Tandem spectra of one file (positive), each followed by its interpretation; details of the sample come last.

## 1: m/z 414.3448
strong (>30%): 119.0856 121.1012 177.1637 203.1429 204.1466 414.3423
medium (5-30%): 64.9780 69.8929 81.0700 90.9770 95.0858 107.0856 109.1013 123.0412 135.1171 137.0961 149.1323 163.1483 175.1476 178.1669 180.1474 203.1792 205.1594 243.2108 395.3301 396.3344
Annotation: Neutral losses: H2O to 396.3344. Fragments with one fitting formula: 163.1483 C12H19+, 149.1323 C11H17+, 137.0961 C9H13O+, 135.1171 C10H15+, 121.1012 C9H13+, 119.0856 C9H11+, 109.1013 C8H13+, 107.0856 C8H11+, 95.0858 C7H11+, 81.0700 C6H9+. RT = 7.3 min

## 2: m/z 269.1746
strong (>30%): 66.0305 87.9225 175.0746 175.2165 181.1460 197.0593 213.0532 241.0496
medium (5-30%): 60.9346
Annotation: Tentative composition C15H25O4+. This ion alone may not settle the call. RT = 4.2 min

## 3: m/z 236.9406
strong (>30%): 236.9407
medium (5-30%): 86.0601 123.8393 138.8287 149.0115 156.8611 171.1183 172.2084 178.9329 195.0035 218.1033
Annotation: Likely inorganic or metal-containing ion. This scan alone may not settle the call. Confidence 0.78. RT = 0.2 min

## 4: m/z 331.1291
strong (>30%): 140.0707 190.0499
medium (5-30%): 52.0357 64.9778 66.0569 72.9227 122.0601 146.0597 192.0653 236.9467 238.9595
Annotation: Formula candidates: C17H19N2O5+ (64% of fragment height). Top candidate: [M+H]+ of C17H18N2O5. Assuming C17H19N2O5+: main product ions: 192.0653 C10H10NO3+, 190.0499 C10H8NO3+, 146.0597 C9H8NO+, 140.0707 C7H10NO2+, 122.0601 C7H8NO+. RT = 2.2 min

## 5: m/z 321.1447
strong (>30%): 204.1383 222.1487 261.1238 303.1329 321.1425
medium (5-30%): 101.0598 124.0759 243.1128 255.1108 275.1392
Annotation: The ion is C16H21N2O5+. Confidence 0.98. RT = 2.9 min.
Annotated peaks: m/z 101.0598 C5H9O2+ | m/z 124.0759 C7H10NO+ (C9H11NO4 lost) | m/z 204.1383 C13H18NO+ (C3H3NO4 lost) | m/z 222.1487 C13H20NO2+ (C3HNO3 lost) | m/z 243.1128 C14H15N2O2+ (C2H6O3 lost) | m/z 255.1108 C12H17NO5+• | m/z 261.1238 C14H17N2O3+ (C2H4O2 lost) | m/z 275.1392 C15H19N2O3+ (CH2O2 lost) | m/z 321.1425 C16H21N2O5+ precursor

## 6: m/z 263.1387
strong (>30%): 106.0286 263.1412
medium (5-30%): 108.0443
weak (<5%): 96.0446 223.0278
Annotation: C14H19N2O3+; most likely C14H18N2O3 as [M+H]+. No structure assigned. Class: Pyridines and derivatives. Confidence 0.81. RT = 2.6 min.
Candidates for C14H18N2O3 [M+H]+, with the chance of each: ethyl 1-(pyridine-3-carbonyl)piperidine-4-carboxylate, CCOC(=O)C1CCN(C(=O)c2cccnc2)CC1, p=0.35 | methyl 2-[1-(pyridine-3-carbonyl)piperidin-2-yl]acetate, COC(=O)CC1CCCCN1C(=O)c1cccnc1, p=0.05 | ethyl 1-(pyridine-3-carbonyl)piperidine-3-carboxylate, CCOC(=O)C1CCCN(C(=O)c2cccnc2)C1, p=0.03 | something else, p=0.57
Annotated peaks: m/z 96.0446 C5H6NO+ (C9H13NO2 lost) | m/z 106.0286 C6H4NO+ (C8H15NO2 lost) | m/z 108.0443 C6H6NO+ (C8H13NO2 lost) | m/z 263.1412 C14H19N2O3+ precursor

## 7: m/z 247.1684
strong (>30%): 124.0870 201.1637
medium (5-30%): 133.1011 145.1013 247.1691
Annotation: Tentative composition C16H23O2+. Confidence 0.77. RT = 7.2 min.
Annotated peaks: m/z 133.1011 C10H13+ (C6H10O2 lost) | m/z 145.1013 C11H13+ (C5H10O2 lost) | m/z 201.1637 C15H21+ (CH2O2 lost) | m/z 247.1691 C16H23O2+ precursor

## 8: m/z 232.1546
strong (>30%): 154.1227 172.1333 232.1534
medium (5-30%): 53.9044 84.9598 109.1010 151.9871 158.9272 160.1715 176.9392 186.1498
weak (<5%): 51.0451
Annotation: Tentative composition C11H22NO4+. This scan alone may not settle the call. Confidence 0.89. RT = 2.1 min.
Annotated peaks: m/z 109.1010 C8H13+ (C3H9NO4 lost) | m/z 154.1227 C9H16NO+ (C2H6O3 lost) | m/z 172.1333 C9H18NO2+ (C2H4O2 lost) | m/z 186.1498 C10H20NO2+ (CH2O2 lost) | m/z 232.1534 C11H22NO4+ precursor

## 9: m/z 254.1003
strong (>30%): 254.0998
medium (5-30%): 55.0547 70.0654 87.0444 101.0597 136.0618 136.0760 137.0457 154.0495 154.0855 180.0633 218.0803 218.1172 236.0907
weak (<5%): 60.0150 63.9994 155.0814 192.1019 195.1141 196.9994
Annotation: Neutral losses: H2O to 236.0907, 2 H2O to 218.0803. Fragments with one fitting formula: 154.0495 C7H8NO3+, 137.0457 C5H5N4O+, 136.0618 C5H6N5+, 101.0597 C5H9O2+, 87.0444 C4H7O2+, 70.0654 C4H8N+, 55.0547 C4H7+. RT = 0.5 min

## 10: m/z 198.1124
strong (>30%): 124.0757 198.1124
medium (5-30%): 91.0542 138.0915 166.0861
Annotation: C10H16NO3+; most likely C10H15NO3 as [M+H]+. No structure assigned. Confidence 0.72. RT = 3.0 min.
Annotated peaks: m/z 91.0542 C7H7+ (C3H9NO3 lost) | m/z 124.0757 C7H10NO+ (C3H6O2 lost) | m/z 138.0915 C8H12NO+ (C2H4O2 lost) | m/z 166.0861 C9H12NO2+ (CH4O lost) | m/z 198.1124 C10H16NO3+ precursor

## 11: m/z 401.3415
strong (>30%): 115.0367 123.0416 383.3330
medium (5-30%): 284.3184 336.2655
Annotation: The ion is C27H45O2+. This scan alone may not settle the call. RT = 6.0 min

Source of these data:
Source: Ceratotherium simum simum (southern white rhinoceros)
MS platform: Q Exactive
Study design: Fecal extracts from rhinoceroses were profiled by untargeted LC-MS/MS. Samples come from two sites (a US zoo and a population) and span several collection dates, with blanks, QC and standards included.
Material: feces
Extract: methanol-water (1:1)
Sex: female
Latitude and longitude as deposited: 32.88 N, 117.23 W
Method: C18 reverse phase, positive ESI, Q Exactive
Setting: zoo
Health: healthy
Dataset: SD Zoo - Rhino fecal samples 2019
Repository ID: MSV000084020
